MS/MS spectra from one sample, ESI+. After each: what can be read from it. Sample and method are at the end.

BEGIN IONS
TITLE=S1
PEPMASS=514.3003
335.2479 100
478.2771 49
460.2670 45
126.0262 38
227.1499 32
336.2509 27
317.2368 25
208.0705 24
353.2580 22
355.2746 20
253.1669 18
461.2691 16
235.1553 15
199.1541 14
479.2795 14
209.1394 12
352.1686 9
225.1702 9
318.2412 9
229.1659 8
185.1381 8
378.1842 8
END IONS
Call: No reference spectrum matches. Formula: undetermined. Precursor loses 2 H2O to 478.2771, 3 H2O to 460.2670. RT 259 s.

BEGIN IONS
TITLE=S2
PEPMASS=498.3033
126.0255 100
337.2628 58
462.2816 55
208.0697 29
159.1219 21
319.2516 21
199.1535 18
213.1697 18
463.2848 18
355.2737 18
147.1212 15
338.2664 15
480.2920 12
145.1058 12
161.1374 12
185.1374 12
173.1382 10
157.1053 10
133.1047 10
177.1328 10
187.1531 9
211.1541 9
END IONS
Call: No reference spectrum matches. Formula: undetermined. Precursor loses H2O to 480.2920, 2 H2O to 462.2816. RT 261 s.

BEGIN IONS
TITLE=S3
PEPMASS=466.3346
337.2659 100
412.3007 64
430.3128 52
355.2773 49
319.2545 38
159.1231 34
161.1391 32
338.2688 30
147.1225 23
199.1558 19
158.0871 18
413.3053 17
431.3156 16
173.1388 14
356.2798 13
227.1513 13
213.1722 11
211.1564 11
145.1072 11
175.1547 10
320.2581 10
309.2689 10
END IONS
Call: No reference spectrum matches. Formula: undetermined. Precursor loses 2 H2O to 430.3128, 3 H2O to 412.3007. By mass alone: 173.1388 C7H17N4O+, 161.1391 C6H17N4O+. RT 276 s.

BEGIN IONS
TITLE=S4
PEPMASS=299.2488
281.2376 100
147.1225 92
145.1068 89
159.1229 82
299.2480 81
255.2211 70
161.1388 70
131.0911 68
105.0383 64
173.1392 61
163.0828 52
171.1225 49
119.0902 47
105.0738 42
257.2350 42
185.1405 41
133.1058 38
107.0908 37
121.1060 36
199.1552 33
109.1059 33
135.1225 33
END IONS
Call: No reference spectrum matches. Formula: undetermined. Precursor loses H2O to 281.2376. RT 277 s.

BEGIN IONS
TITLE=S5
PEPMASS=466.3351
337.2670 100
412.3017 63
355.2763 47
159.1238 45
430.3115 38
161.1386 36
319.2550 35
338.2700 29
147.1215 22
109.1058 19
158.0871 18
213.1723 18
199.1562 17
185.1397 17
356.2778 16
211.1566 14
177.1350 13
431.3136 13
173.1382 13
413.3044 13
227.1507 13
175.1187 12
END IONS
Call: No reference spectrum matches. Formula: undetermined. Precursor loses 3 H2O to 412.3017. By mass alone: 159.1238 C6H15N4O+. RT 278 s.

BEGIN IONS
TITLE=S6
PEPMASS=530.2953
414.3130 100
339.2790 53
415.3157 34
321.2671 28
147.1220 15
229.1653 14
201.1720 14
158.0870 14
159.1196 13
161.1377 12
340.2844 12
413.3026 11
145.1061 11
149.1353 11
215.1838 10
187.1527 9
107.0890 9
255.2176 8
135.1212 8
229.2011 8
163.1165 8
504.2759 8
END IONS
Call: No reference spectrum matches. Formula: undetermined. RT 286 s.

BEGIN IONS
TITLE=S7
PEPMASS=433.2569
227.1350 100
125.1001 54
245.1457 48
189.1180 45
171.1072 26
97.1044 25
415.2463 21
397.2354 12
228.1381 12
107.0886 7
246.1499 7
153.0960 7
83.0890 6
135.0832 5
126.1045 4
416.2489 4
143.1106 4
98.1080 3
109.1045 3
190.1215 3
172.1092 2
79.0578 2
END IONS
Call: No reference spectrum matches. Formula: undetermined. Precursor loses H2O to 415.2463, 2 H2O to 397.2354. RT 294 s.

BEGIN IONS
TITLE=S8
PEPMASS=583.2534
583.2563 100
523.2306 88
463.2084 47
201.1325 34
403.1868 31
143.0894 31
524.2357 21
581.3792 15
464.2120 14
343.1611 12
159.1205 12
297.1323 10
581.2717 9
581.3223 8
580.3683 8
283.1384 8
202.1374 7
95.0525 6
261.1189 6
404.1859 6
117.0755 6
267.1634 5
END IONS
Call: Ion formula probably C33H35N4O6+. A better scan would help confirm this. RT 306 s.

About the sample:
Species: Homo sapiens
Acquired on: maXis
Study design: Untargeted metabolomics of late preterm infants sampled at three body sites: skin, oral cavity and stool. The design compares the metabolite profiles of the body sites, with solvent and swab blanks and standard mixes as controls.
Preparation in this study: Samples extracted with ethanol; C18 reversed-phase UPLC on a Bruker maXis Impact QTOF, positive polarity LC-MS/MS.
Material: feces
Clinical group: healthy late preterm infant
Method: C18 RP-UPLC maXis Impact positive mode
Repository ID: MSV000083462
